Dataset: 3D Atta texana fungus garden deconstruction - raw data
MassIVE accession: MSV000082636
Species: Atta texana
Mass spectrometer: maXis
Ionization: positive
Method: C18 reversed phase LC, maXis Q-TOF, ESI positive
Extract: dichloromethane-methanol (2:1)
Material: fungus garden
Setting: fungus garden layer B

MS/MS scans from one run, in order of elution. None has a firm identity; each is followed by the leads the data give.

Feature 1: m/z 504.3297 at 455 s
163.1105; 0.086 | 190.1228; 0.218 [C12H16NO+] | 208.1314; 0.111 [C10H19NNaO2+] | 216.0983; 0.058 [C11H15NNaO2+] | 218.1199; 0.076 | 236.1284; 0.257 [C13H18NO3+] | 237.1330; 0.083 | 247.0920; 0.057 | 252.1249; 0.051 | 254.1375; 0.305 [C13H20NO4+] | 305.1715; 0.090 [C16H26NaO4+] | 332.1809; 0.248 | 388.2462; 0.074 [C21H35NNaO4+] | 392.2026; 0.220 [C19H31NNaO6+] | 393.1971; 0.047 | 444.3074; 0.408 [C25H43NNaO4+ loss of C2H4O2] | 445.3093; 0.151 | 504.3274; 1.000 [C27H47NNaO6+ precursor]
What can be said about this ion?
Ion formula probably C27H47NNaO6+. Estimated probability 0.61.

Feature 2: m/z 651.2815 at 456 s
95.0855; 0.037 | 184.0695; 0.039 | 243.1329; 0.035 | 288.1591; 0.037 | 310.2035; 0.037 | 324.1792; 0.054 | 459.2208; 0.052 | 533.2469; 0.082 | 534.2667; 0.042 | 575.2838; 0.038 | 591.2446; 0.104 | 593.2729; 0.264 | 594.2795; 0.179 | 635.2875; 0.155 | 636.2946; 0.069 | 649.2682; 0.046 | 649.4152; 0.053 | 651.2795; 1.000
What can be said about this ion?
Ion formula probably C37H39N4O7+. This scan alone may not settle the call.

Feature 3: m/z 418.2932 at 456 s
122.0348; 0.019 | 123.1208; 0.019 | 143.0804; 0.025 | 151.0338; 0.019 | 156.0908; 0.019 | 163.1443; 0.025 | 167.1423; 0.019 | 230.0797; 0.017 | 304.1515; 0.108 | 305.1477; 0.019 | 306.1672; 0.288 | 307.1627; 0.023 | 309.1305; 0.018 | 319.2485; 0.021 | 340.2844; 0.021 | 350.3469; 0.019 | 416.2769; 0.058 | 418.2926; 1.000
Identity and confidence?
Fragments with one fitting formula: 163.1443 C7H19N2O2+, 122.0348 C5H4N3O+. Formula: undetermined. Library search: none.

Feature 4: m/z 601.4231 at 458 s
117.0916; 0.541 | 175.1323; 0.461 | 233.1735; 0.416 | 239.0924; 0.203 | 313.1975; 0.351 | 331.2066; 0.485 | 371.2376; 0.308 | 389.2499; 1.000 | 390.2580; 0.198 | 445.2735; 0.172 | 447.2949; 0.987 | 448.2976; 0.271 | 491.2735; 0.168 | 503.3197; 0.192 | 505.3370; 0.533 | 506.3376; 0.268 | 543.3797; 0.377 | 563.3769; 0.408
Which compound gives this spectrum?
Ion formula probably C40H57O4+. This scan alone may not settle the call.

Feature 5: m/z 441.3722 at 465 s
95.0858; 0.167 [C7H11+] | 107.0866; 0.131 | 121.1032; 0.198 | 137.1302; 0.107 | 147.1187; 0.093 | 149.1320; 0.252 [C11H17+] | 161.1284; 0.147 | 163.1114; 0.112 [C11H15O+] | 173.1314; 0.190 [C13H17+] | 175.1491; 0.214 | 177.1653; 0.364 | 189.1669; 0.091 | 191.1786; 0.097 [C14H23+] | 215.1790; 0.107 [C16H23+] | 219.1751; 1.000 [C15H23O+] | 220.1760; 0.102 | 233.1890; 0.166 [C16H25O+] | 441.3755; 0.086 [C30H49O2+ precursor]
What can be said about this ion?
The ion is C30H49O2+. Class: Prenol lipids. This scan alone may not settle the call. Estimated probability 0.98.
Structure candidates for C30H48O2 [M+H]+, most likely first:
- allobetulone, CC1(C)CCC23CCC4(C)C(CCC5C6(C)CCC(=O)C(C)(C)C6CCC54C)C2C1OC3: 0.07
- Betulinaldehyde, C=C(C)C1CCC2(C=O)CCC3(C)C(CCC4C5(C)CCC(O)C(C)(C)C5CCC43C)C12: 0.04
- CC1(C)CCC23CCC4(C)C(CCC5C6(C)C(=O)CCC(C)(C)C6CCC54C)C2C1OC3: 0.03
- C=C(C=O)C1CCC2(C)CCC3(C)C(CCC4C5(C)CCC(O)C(C)(C)C5CCC43C)C12: 0.03
- other: 0.83

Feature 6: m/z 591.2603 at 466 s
175.1103; 0.035 | 217.1186; 0.068 [C9H17N2O4+] | 235.1332; 0.183 [C14H19O3+] | 263.1271; 0.106 [C15H19O4+] | 281.1391; 0.068 | 322.1645; 0.062 [C17H24NO5+] | 350.1504; 0.032 [C20H20N3O3+] | 461.2373; 0.061 | 473.2264; 0.034 | 487.2445; 0.051 | 503.2430; 0.038 [C32H31N4O2+ loss of C3H4O3] | 531.2397; 0.627 [C33H31N4O3+ loss of C2H4O2] | 531.3313; 0.047 | 532.2422; 0.268 | 532.3323; 0.048 | 533.2518; 0.210 [C33H33N4O3+ loss of C2H2O2] | 534.2586; 0.033 | 591.2587; 1.000 [C35H35N4O5+ precursor]
Annotation?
Ion formula probably C35H35N4O5+. This scan alone may not settle the call. Estimated probability 0.75.

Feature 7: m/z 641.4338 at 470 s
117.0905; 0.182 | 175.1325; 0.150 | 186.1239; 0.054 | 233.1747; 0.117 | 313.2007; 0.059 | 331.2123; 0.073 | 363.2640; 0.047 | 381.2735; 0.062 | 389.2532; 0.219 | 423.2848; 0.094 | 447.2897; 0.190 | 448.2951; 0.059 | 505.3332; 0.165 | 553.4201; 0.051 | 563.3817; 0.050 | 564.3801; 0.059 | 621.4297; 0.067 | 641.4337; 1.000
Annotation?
Precursor loses HF to 621.4297. Formula: undetermined. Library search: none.

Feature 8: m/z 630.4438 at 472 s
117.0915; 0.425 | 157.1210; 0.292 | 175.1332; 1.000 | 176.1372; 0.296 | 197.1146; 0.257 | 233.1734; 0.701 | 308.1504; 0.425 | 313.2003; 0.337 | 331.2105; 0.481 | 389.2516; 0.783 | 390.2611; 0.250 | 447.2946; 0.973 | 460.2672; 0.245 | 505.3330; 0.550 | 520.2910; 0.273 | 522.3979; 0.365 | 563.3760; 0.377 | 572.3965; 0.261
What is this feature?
Fragments with one fitting formula: 117.0915 C6H13O2+. Formula: undetermined. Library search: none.

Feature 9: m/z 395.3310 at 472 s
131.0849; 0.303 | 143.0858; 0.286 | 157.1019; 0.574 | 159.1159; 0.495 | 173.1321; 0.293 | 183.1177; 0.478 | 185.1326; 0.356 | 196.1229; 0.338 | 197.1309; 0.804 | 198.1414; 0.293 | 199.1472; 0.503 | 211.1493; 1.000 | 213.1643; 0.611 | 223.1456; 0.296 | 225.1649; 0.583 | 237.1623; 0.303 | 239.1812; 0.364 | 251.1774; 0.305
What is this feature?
Fragments with one fitting formula: 173.1321 C13H17+, 159.1159 C12H15+, 157.1019 C12H13+, 143.0858 C11H11+, 131.0849 C10H11+. Formula: undetermined. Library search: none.

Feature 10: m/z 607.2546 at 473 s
241.1031; 0.027 | 323.1396; 0.053 [C19H19N2O3+] | 324.1430; 0.029 [C16H22NO6+] | 402.1801; 0.025 [C24H24N3O3+] | 403.1826; 0.027 | 435.1809; 0.034 | 467.2114; 0.029 [C33H27N2O+] | 535.2727; 0.030 [C33H35N4O3+ loss of C2O3] | 547.2341; 0.531 [C33H31N4O4+ loss of C2H4O2] | 548.2382; 0.205 | 549.2337; 0.051 | 550.2295; 0.027 | 575.2282; 0.072 [C34H31N4O5+ loss of CH4O] | 576.2327; 0.027 | 579.2549; 0.052 | 580.2581; 0.023 | 592.2269; 0.024 | 607.2547; 1.000 [C35H35N4O6+ precursor]
Which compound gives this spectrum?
Ion formula probably C35H35N4O6+. This scan alone may not settle the call. Estimated probability 0.71.

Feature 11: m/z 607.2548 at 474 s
153.0907; 0.089 [C9H13O2+] | 195.0991; 0.179 [C9H13N3O2+•] | 223.0931; 0.089 [C7H15N2O6+] | 241.1068; 0.152 [C12H17O5+] | 277.1577; 0.104 [C20H21O+] | 305.1480; 0.083 [C16H21N2O4+] | 306.1323; 0.104 [C16H20NO5+] | 323.1410; 0.087 [C22H17N3+•] | 324.1412; 0.090 [C14H20N4O5+•] | 467.2131; 0.156 [C33H27N2O+] | 547.2338; 0.869 [C33H31N4O4+ loss of C2H4O2] | 548.2384; 0.320 | 564.2341; 0.081 | 575.2230; 0.108 | 579.2600; 0.162 [C34H35N4O5+ loss of CO] | 604.3999; 0.081 | 605.3928; 0.101 | 607.2548; 1.000 [C35H35N4O6+ precursor]
Which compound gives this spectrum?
Ion formula probably C35H35N4O6+. This scan alone may not settle the call. Estimated probability 0.71.

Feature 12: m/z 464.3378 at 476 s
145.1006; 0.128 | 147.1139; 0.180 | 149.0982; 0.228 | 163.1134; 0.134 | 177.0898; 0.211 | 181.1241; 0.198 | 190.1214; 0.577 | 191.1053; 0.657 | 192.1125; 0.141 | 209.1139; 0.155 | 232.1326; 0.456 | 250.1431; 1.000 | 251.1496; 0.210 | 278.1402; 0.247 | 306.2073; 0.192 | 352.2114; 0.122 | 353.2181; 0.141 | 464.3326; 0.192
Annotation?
Ion formula probably C27H46NO5+. This scan alone may not settle the call.

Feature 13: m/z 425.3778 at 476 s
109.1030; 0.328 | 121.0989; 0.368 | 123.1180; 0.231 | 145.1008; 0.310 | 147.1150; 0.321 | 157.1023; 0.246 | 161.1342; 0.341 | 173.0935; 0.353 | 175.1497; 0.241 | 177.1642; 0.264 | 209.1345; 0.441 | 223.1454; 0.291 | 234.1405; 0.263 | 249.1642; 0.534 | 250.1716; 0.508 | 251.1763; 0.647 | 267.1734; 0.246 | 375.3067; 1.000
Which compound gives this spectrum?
The ion is C30H49O+. This scan alone may not settle the call. Much of the strong signal is not assigned to this ion.

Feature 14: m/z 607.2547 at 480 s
503.2489; 0.062 | 504.2092; 0.041 | 505.2230; 0.085 [C31H29N4O3+] | 519.2331; 0.034 | 531.2375; 0.046 [C33H31N4O3+ loss of C2H4O3] | 533.2255; 0.040 | 534.2264; 0.060 [C34H32NO5+ loss of CH3N3O] | 547.2329; 0.383 [C33H31N4O4+ loss of C2H4O2] | 547.3654; 0.039 | 548.2325; 0.151 [C34H32N2O5+•] | 549.2311; 0.042 | 563.2637; 0.057 [C34H35N4O4+ loss of CO2] | 564.2597; 0.038 | 575.2213; 0.102 | 576.2271; 0.045 | 579.2574; 0.091 [C34H35N4O5+ loss of CO] | 580.2584; 0.034 | 607.2518; 1.000 [C35H35N4O6+ precursor]
Identity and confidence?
Ion formula probably C35H35N4O6+. Class: Tetrapyrroles and derivatives. Estimated probability 0.82.

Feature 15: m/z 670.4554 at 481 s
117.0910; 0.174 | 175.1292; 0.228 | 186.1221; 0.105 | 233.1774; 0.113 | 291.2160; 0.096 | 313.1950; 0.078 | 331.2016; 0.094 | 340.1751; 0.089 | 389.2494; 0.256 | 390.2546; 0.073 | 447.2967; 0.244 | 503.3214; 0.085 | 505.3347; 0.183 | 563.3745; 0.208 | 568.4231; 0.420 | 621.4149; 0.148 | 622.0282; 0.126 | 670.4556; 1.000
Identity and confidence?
Fragments with one fitting formula: 117.0910 C6H13O2+. Formula: undetermined. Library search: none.

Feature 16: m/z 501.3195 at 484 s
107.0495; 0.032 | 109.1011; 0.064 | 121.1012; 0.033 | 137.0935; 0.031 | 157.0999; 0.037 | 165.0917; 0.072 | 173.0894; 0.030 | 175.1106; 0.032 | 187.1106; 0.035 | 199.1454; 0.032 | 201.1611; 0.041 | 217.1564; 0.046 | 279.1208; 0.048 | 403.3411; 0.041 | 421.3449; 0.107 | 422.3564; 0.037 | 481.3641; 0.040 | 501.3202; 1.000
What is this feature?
Ion formula probably C30H45O6+.

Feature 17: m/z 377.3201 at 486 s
121.1008; 0.044 [C9H13+] | 135.1177; 0.037 | 142.0774; 0.064 | 149.1329; 0.103 [C11H17+] | 157.1010; 1.000 [C12H13+] | 158.1046; 0.088 | 159.1163; 0.545 [C12H15+] | 160.1205; 0.064 | 171.1159; 0.078 [C13H15+] | 185.1303; 0.038 | 197.1309; 0.075 | 211.1469; 0.048 [C16H19+] | 237.1629; 0.038 | 251.1769; 0.067 | 252.1847; 0.039 | 253.1938; 0.059 [C19H25+] | 375.3008; 0.037 | 377.3196; 0.605 [C28H41+ precursor]
Annotation?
Ion formula probably C28H41+. Estimated probability 0.75.

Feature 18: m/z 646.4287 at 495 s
207.1374; 0.101 [C13H19O2+] | 216.0992; 0.031 [C11H15NNaO2+] | 234.1483; 0.206 [C14H20NO2+] | 235.1527; 0.062 | 262.1425; 0.106 | 280.1529; 0.265 | 281.1550; 0.028 | 362.1557; 0.042 [C17H25NNaO6+] | 391.2086; 0.027 [C20H32NaO6+] | 422.1837; 0.043 | 474.2811; 0.142 [C25H41NNaO6+] | 475.2885; 0.029 [C25H42NNaO6+•] | 534.3043; 0.150 [C27H45NNaO8+] | 535.3069; 0.031 | 586.4073; 0.198 [C33H57NNaO6+ loss of C2H4O2] | 587.4088; 0.093 | 644.4126; 0.028 | 646.4288; 1.000 [C35H61NNaO8+ precursor]
Identity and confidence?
Ion formula probably C35H61NNaO8+. This scan alone may not settle the call. Estimated probability 0.75.

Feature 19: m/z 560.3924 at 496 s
177.0885; 0.089 [C9H14NaO2+] | 181.1224; 0.106 [C11H17O2+] | 193.1210; 0.044 | 197.0808; 0.046 [C10H13O4+] | 199.0958; 0.059 [C10H15O4+] | 208.1349; 0.088 | 236.1279; 0.206 [C13H18NO3+] | 276.1210; 0.061 [C13H19NNaO4+] | 334.1290; 0.042 | 336.1421; 0.122 [C15H23NNaO6+] | 388.2463; 0.065 [C21H35NNaO4+] | 446.2517; 0.078 [C23H37NNaO6+] | 448.2679; 0.339 [C23H39NNaO6+] | 449.2734; 0.112 | 500.3671; 0.044 | 521.3597; 0.099 | 558.3785; 0.096 | 560.3940; 1.000 [C31H55NNaO6+ precursor]
What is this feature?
C31H55NNaO6+; most likely C31H55NO6 as [M+Na]+. No structure assigned. This scan alone may not settle the call. Estimated probability 0.77.

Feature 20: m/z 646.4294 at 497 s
205.0876; 0.193 [C15H11N+•] | 207.1392; 0.132 | 223.0959; 0.884 [C12H15O4+] | 234.1480; 0.201 [C14H20NO2+] | 260.1290; 0.108 [C15H18NO3+] | 262.1424; 0.109 | 278.1406; 0.178 | 280.1540; 0.424 [C15H22NO4+] | 362.1538; 0.106 | 403.2538; 0.106 | 474.2818; 0.221 [C25H41NNaO6+] | 475.2848; 0.106 | 534.2990; 0.155 | 584.3877; 0.148 | 586.4064; 0.226 [C33H57NNaO6+ loss of C2H4O2] | 587.4084; 0.120 | 644.4154; 0.563 | 646.4271; 1.000 [C35H61NNaO8+ precursor]
Which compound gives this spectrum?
C35H61NNaO8+; most likely C35H61NO8 as [M+Na]+. No structure assigned. This scan alone may not settle the call. Estimated probability 0.71.

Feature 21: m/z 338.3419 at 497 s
102.0945; 0.024 | 116.1018; 0.020 | 224.1255; 0.035 | 256.2629; 1.000 [C16H34NO+ loss of C6H10] | 257.2661; 0.194 | 258.2706; 0.027 | 338.3391; 0.134 [C22H44NO+ precursor]
Best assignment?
[M+H]+ of C22H43NO; a weak lead is N-cyclohexylhexadecanamide, CCCCCCCCCCCCCCCC(=O)NC1CCCCC1 or something close to it. This scan alone may not settle the call. Estimated probability 0.67.
Structure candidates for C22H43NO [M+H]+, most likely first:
- N-cyclohexylhexadecanamide, CCCCCCCCCCCCCCCC(=O)NC1CCCCC1: 0.67
- other: 0.33

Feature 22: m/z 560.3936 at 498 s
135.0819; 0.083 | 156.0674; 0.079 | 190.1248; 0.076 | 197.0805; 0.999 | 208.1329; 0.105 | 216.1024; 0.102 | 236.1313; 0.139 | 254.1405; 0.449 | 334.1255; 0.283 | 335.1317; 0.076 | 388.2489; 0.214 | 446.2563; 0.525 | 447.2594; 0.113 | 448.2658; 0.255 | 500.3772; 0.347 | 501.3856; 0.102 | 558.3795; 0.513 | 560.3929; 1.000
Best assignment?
Ion formula probably C31H55NNaO6+. This scan alone may not settle the call.

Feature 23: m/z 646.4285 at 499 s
189.1261; 0.035 | 216.1383; 0.079 [C14H18NO+] | 234.1486; 0.118 [C14H20NO2+] | 244.1323; 0.078 [C15H18NO2+] | 262.1445; 0.098 [C15H20NO3+] | 280.1546; 0.287 [C15H22NO4+] | 281.1570; 0.059 | 298.1659; 0.049 [C15H24NO5+] | 362.1566; 0.044 [C17H25NNaO6+] | 414.2610; 0.097 [C23H37NNaO4+] | 474.2852; 0.185 | 475.2878; 0.048 | 526.3865; 0.085 | 534.3027; 0.095 [C27H45NNaO8+] | 535.3094; 0.042 [C27H46NNaO8+•] | 586.4091; 0.396 | 587.4129; 0.125 | 646.4313; 1.000 [C35H61NNaO8+ precursor]
Identity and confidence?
Ion formula probably C35H61NNaO8+. Estimated probability 0.69.

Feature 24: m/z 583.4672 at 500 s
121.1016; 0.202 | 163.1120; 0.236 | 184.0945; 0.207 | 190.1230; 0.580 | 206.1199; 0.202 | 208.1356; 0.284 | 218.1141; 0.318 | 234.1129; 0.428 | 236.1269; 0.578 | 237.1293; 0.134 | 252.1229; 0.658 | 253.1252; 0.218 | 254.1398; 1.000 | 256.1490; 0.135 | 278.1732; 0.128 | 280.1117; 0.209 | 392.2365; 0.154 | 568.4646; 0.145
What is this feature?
Fragments with one fitting formula: 163.1120 C11H15O+, 121.1016 C9H13+. Formula: undetermined. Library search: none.

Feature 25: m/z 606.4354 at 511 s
189.1270; 0.202 [C13H17O+] | 190.1227; 0.165 [C12H16NO+] | 217.1230; 0.448 [C14H17O2+] | 218.1261; 0.077 | 235.1331; 0.255 [C14H19O3+] | 258.1481; 0.580 [C16H20NO2+] | 259.1523; 0.125 | 276.1584; 1.000 [C16H22NO3+] | 277.1640; 0.202 | 322.1641; 0.551 [C17H24NO5+] | 323.1670; 0.139 | 336.1790; 0.450 [C18H26NO5+] | 337.1823; 0.079 | 364.1762; 0.183 [C19H26NO6+] | 382.1862; 0.102 [C19H28NO7+] | 434.2875; 0.299 [C25H40NO5+] | 435.2929; 0.084 | 606.4346; 0.198 [C35H60NO7+ precursor]
Identity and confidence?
Ion formula probably C35H60NO7+. This scan alone may not settle the call. Estimated probability 0.78.
